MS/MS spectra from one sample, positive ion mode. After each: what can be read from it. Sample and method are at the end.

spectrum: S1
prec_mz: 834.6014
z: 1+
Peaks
184.0591; 999 C8H10NO4+ / 651.6191; 142 / 775.5340; 78 / 86.0471; 64 / 146.9510; 30 / 355.1780; 23
END
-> Tentatively the lipid PC 40:6 (C48H84NO8P, [M+H]+). Confidence 0.63. Retention 2343 s.

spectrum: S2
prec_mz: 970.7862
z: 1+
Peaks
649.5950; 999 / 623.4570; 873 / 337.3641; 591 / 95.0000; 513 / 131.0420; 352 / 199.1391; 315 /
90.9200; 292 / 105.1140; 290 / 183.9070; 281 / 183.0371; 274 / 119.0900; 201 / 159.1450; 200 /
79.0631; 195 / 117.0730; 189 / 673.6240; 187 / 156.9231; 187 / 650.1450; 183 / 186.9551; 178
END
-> Ion formula C63H104NO6+; adduct and structure open. Much of the strong signal is not assigned to this ion. Retention 2343 s.

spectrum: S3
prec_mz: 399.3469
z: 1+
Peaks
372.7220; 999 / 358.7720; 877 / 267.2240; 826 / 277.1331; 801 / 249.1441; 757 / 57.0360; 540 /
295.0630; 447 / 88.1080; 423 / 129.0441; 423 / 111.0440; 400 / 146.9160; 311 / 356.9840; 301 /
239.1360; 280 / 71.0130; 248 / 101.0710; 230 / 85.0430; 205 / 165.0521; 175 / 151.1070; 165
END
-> Tentative composition C24H47O4+. Much of the strong signal is not assigned to this ion. Retention 2343 s.

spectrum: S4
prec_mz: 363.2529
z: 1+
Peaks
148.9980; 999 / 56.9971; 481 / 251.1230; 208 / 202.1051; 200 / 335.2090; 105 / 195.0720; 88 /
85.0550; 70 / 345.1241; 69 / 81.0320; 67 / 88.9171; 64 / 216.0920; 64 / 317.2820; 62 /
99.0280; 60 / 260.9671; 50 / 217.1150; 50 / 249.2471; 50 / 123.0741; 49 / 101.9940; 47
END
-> Tentative composition C22H35O4+. Much of the strong signal is not assigned to this ion. Retention 2342 s.

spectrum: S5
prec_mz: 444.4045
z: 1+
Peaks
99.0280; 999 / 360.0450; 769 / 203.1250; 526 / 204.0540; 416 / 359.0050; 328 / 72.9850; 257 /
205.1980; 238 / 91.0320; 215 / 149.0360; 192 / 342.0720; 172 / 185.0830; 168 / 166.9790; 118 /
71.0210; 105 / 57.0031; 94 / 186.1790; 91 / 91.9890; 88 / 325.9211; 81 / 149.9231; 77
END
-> Tentative composition C26H54NO4+. Much of the strong signal is not assigned to this ion. Retention 2341 s.

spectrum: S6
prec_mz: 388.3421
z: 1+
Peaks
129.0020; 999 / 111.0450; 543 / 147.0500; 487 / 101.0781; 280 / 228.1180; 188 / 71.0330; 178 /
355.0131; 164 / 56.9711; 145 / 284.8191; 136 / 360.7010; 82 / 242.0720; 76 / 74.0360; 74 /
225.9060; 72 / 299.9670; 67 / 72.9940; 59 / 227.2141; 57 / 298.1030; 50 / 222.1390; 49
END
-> Tentative composition C22H46NO4+. Much of the strong signal is not assigned to this ion. Retention 2343 s.

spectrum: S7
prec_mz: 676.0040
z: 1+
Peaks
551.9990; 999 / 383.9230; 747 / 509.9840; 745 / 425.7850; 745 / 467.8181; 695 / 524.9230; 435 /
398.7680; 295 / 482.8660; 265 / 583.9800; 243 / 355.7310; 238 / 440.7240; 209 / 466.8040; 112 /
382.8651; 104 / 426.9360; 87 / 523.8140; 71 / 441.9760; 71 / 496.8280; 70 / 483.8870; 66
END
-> Likely inorganic or metal-containing ion. Confidence 0.65. Retention 2342 s.

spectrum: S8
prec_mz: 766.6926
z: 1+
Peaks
184.1331; 999 C10H18NO2+ / 493.4390; 450 / 467.4680; 196 / 495.5140; 130 C33H67O2+ / 551.5430; 128 / 577.5231; 123 /
521.5320; 105 / 549.4460; 65 / 86.1080; 52 / 95.0281; 52 / 523.5980; 50 / 109.0841; 50 /
465.4051; 49 / 81.1030; 35 / 123.1380; 27 / 579.6860; 27 / 121.1021; 25 / 83.0780; 24
END
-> Tentative composition C47H92NO6+. Likely class: Glycerolipids. Confidence 0.74. Retention 2343 s.

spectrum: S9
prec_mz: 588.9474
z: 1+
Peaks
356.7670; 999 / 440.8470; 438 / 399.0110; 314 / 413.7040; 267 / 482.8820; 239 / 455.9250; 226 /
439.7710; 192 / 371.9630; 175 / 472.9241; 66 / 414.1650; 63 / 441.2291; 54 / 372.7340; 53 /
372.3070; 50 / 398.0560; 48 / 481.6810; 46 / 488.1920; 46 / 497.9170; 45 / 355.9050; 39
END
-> Likely inorganic or metal-containing ion. Confidence 0.65. Retention 2342 s.

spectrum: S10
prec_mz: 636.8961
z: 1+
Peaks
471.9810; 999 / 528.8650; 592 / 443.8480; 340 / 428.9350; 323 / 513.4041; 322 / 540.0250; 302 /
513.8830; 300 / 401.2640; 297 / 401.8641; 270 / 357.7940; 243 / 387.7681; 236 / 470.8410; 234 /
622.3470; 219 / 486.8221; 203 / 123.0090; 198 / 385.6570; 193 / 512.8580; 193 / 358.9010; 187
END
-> Likely inorganic or metal-containing ion. Confidence 0.65. Retention 2342 s.

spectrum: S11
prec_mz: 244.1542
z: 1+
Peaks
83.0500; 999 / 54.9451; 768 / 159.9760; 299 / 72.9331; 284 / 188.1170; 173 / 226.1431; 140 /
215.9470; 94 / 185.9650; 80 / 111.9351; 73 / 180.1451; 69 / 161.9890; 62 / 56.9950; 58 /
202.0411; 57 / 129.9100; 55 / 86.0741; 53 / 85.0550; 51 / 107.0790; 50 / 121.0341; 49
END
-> Tentative composition C12H22NO4+. Retention 2343 s.

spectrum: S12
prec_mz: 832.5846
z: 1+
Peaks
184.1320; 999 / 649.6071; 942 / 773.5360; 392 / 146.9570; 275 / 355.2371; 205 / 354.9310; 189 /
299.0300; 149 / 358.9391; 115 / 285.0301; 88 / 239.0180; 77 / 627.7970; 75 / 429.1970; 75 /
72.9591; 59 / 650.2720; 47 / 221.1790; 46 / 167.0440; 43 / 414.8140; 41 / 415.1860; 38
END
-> Likely the lipid PC 40:7 (C48H82NO8P, [M+H]+). Retention 2343 s.

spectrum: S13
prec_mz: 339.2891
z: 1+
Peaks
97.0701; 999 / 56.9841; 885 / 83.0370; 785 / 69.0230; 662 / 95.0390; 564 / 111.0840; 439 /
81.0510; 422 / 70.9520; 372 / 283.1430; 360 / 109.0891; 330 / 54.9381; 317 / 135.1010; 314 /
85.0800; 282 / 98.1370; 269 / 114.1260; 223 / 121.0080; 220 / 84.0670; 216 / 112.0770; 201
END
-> Tentative composition C21H39O3+. Possibly formed in the source. Much of the strong signal is not assigned to this ion. Retention 2341 s.

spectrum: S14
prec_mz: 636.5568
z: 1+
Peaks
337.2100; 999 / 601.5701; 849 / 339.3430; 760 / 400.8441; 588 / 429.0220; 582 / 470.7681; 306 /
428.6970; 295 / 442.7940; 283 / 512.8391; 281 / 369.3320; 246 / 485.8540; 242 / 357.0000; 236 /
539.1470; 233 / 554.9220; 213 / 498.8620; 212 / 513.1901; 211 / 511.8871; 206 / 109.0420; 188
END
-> Tentative composition C39H74NO5+. Much of the strong signal is not assigned to this ion. Retention 2343 s.

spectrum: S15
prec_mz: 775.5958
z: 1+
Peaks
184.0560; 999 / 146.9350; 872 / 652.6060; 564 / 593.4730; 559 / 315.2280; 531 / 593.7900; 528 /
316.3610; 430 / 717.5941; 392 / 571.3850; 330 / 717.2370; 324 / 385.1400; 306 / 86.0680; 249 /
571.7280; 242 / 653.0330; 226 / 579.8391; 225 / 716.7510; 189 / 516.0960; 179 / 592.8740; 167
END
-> Tentative composition C42H84N2O8P+. Much of the strong signal is not assigned to this ion. Retention 2341 s.

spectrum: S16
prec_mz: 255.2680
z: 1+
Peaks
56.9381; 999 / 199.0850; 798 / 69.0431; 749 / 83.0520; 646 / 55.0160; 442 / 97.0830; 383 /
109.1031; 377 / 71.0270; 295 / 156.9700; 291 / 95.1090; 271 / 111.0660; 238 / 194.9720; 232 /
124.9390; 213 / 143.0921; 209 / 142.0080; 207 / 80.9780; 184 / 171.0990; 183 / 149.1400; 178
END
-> No confident match or formula. Retention 2341 s.

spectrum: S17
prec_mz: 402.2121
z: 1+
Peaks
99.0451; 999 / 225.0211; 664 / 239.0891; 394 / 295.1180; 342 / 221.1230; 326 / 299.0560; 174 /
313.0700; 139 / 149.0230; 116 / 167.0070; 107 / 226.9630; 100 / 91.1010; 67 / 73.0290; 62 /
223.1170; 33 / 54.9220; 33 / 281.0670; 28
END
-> Likely siloxane background ion. A better scan would help confirm this. Confidence 0.93. Retention 2343 s.

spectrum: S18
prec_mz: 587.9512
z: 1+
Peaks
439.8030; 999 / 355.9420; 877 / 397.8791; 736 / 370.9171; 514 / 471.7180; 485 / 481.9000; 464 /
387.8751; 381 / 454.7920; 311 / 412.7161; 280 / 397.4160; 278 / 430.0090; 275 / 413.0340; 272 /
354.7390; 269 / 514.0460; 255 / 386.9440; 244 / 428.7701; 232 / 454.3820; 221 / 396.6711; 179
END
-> Likely inorganic or metal-containing ion. Confidence 0.65. Retention 2341 s.

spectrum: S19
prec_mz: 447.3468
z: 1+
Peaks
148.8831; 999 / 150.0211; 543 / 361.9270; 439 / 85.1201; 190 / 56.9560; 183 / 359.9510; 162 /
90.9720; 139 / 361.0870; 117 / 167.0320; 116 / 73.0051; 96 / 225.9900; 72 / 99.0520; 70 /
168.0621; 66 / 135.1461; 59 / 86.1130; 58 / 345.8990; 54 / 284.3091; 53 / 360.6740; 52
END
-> Tentative composition C28H47O4+. Much of the strong signal is not assigned to this ion. Retention 2343 s.

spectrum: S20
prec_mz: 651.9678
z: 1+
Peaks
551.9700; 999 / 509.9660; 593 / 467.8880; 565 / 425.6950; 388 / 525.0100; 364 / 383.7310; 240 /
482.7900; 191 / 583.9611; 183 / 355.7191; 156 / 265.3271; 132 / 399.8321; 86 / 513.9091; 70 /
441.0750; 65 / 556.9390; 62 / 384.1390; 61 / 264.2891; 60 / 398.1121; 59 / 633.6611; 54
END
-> Likely inorganic or metal-containing ion. Confidence 0.65. Retention 2342 s.

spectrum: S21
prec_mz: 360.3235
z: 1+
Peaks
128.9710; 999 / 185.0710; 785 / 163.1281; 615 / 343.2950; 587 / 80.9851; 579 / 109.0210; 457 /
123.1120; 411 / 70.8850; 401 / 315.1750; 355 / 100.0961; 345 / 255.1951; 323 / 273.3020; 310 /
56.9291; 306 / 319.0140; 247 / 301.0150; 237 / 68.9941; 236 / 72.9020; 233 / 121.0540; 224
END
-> Mass differences fit NH3 to 343.2950. Retention 2341 s.

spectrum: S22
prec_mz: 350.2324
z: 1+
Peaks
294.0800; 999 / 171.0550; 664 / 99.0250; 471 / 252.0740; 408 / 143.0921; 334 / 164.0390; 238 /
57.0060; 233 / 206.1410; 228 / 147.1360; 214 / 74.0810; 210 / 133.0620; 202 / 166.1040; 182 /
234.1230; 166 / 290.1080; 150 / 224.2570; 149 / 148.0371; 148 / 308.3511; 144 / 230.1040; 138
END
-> Tentative composition C20H32NO4+. Much of the strong signal is not assigned to this ion. Retention 2341 s.

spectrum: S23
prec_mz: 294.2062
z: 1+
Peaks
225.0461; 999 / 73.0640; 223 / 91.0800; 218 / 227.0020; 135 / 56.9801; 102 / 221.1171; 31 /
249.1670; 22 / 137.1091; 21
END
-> Tentative composition C17H28NO3+. Much of the strong signal is not assigned to this ion. Retention 2343 s.

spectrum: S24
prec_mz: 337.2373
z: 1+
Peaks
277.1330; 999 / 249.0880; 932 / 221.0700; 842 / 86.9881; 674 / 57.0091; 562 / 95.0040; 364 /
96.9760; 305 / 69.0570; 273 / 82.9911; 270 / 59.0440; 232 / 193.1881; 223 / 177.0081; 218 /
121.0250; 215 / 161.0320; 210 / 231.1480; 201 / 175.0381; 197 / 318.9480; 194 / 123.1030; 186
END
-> Tentative composition C20H33O4+. Much of the strong signal is not assigned to this ion. Retention 2342 s.

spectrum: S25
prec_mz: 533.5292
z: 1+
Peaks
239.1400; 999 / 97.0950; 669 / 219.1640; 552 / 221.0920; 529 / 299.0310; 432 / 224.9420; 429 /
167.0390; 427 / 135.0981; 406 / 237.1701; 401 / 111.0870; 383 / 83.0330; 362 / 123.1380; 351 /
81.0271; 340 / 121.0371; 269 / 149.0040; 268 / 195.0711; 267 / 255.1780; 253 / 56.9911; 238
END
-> Tentative composition C36H69O2+. A better scan would help confirm this. Much of the strong signal is not assigned to this ion. Retention 2341 s.

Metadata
Sample origin: Homo sapiens
Mass spectrometer: Orbitrap Eclipse
This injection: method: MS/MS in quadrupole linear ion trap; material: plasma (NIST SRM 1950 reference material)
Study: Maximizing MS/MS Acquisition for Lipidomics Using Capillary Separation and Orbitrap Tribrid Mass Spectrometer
Keywords: lipidomics, nanoLC, tribrid instrument
